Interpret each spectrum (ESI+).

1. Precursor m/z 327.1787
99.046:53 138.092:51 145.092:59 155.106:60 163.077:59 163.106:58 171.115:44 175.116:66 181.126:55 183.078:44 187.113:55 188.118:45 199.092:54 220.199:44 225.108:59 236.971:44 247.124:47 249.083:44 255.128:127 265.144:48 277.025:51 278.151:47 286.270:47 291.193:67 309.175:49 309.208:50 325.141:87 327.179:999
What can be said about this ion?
The ion is C15H28NaO6+. Another ion of the same compound would help confirm this. Eluted at 222 s.

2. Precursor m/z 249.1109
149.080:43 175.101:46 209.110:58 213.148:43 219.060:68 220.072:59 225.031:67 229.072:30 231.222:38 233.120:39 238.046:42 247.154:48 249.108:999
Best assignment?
Tentative composition C12H18NaO4+. Another ion of the same compound would help confirm this. Eluted at 223 s.

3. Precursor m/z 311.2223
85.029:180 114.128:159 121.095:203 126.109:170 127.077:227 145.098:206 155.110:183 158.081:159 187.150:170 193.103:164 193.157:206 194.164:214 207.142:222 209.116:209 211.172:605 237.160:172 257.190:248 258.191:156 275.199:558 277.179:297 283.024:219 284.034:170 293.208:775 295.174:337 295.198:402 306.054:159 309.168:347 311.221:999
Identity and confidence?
Tentative composition C18H31O4+. This scan alone may not settle the call. Some main peaks are unassigned, so the spectrum may be mixed. Eluted at 229 s.

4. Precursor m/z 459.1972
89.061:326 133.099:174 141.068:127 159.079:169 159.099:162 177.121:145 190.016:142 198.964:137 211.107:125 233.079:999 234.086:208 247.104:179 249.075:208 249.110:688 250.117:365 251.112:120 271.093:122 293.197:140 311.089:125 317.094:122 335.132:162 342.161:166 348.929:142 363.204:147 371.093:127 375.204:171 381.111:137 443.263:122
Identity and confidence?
Fragments with one fitting formula: 89.061 C4H9O2+. Often a marker: 89.061 (polyethylene glycol unit); isomers are possible. Eluted at 222 s.

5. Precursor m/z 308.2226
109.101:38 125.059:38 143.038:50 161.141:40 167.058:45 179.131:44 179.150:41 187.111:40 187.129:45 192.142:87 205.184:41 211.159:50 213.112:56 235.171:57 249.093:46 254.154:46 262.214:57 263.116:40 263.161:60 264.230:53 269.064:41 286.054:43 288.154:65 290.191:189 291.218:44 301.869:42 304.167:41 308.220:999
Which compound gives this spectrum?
Tentative composition C18H30NO3+. This scan alone may not settle the call. Eluted at 224 s.

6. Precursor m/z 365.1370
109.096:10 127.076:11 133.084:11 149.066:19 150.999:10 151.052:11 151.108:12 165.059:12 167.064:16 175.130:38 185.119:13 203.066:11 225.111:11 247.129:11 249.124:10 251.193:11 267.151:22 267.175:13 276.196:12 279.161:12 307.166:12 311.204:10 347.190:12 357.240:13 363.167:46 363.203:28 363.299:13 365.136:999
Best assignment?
The ion is C20H22NaO5+. Another ion of the same compound would help confirm this. Eluted at 222 s.

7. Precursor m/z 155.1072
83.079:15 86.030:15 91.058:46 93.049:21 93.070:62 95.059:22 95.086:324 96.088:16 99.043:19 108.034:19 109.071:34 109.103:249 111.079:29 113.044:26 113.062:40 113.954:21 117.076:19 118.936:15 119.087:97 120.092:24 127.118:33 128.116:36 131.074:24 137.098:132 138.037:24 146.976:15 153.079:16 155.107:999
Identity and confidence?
C9H15O2+; most likely C9H14O2 as [M+H]+. No structure assigned. Eluted at 224 s.
Peaks: m/z 155.107 C9H15O2+ precursor; m/z 137.098 C9H13O+ loss of H2O; m/z 119.087 C9H11+ loss of 2 H2O; m/z 111.079 C7H11O+ loss of C2H4O; m/z 109.103 C8H13+ loss of CH2O2; m/z 99.043 C5H7O2+ loss of C4H8; m/z 95.086 C7H11+ loss of C2H4O2; m/z 93.070 C7H9+ loss of C2H6O2
Possible structures for C9H14O2 [M+H]+ (probability): 5-pent-1-enyloxolan-2-one, CCCC=CC1CCC(=O)O1: 0.13; 5-(3-methylbut-1-enyl)oxolan-2-one, CC(C)C=CC1CCC(=O)O1: 0.04; not listed: 0.83

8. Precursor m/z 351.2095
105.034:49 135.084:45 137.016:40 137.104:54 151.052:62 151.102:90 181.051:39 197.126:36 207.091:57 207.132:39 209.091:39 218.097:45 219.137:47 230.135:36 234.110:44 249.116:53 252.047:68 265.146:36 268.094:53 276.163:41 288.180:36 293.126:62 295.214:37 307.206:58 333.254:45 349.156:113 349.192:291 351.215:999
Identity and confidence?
Tentative composition C18H32NaO5+. This scan alone may not settle the call. Eluted at 222 s.

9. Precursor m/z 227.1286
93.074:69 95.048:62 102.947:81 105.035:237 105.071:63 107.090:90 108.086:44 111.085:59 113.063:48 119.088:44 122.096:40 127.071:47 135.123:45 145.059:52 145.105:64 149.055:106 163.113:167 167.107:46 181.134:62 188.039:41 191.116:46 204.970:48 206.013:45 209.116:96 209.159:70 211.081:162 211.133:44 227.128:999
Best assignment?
The ion is C12H19O4+. This scan alone may not settle the call. Eluted at 221 s.

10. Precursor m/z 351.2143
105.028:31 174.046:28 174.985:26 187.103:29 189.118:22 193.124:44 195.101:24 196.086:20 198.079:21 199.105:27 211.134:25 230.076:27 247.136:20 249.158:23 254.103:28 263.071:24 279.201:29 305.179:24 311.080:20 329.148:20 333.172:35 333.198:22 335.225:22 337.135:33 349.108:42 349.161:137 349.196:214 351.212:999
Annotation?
Tentative composition C18H32NaO5+. This scan alone may not settle the call. Eluted at 223 s.

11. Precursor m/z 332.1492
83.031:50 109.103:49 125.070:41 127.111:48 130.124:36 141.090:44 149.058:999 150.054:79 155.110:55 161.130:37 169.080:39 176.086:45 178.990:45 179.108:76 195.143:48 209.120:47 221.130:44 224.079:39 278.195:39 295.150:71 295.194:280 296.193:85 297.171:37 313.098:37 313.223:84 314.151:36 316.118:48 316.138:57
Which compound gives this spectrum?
Tentative composition C18H22NO5+. This scan alone may not settle the call. Eluted at 231 s.
Peaks: m/z 316.118 C17H18NO5+ loss of CH4; m/z 179.108 C11H15O2+ loss of C7H7NO3; m/z 150.054 C8H8NO2+ loss of C10H14O3; m/z 149.058 C9H9O2+ loss of C9H13NO3; m/z 141.090 C8H13O2+ loss of C10H9NO3; m/z 127.111 C8H15O+; m/z 109.103 C8H13+

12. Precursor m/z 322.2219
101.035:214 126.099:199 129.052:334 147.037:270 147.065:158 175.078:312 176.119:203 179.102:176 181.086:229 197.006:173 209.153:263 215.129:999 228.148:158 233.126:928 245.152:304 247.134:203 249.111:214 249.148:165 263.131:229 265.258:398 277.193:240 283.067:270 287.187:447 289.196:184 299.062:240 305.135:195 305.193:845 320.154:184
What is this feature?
Tentative composition C15H32NO6+. Another ion of the same compound would help confirm this. Some main peaks are unassigned, so the spectrum may be mixed. Eluted at 221 s.

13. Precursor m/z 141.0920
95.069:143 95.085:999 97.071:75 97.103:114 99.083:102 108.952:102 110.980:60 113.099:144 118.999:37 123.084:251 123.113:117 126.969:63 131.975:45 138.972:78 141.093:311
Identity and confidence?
Tentative composition C8H13O2+. Eluted at 219 s.
Peaks: m/z 95.085 C7H11+ loss of CH2O2

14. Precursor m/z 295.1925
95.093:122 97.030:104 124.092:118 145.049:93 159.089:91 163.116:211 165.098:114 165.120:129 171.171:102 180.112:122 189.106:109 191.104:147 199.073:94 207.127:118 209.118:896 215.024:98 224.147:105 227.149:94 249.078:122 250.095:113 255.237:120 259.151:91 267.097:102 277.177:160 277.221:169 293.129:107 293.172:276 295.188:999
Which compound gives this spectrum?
Tentative composition C17H27O4+. This scan alone may not settle the call. Eluted at 231 s.

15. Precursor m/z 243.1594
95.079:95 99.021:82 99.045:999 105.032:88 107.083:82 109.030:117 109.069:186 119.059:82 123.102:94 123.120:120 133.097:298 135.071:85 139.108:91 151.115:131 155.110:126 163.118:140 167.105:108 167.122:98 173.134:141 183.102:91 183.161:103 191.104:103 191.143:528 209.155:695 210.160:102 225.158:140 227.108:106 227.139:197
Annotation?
Tentative composition C13H23O4+. This scan alone may not settle the call. Eluted at 222 s.

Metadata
Source: Homo sapiens
Acquired on: maXis
Study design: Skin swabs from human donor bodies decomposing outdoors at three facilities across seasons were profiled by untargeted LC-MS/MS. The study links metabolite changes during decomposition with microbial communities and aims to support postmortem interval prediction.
Sample metadata: material: skin swab; clinical group: deceased; treatment: decomposition of donor body outdoors; method: reverse phase C18, positive ESI, maXis II; extract: 80% methanol
Dataset: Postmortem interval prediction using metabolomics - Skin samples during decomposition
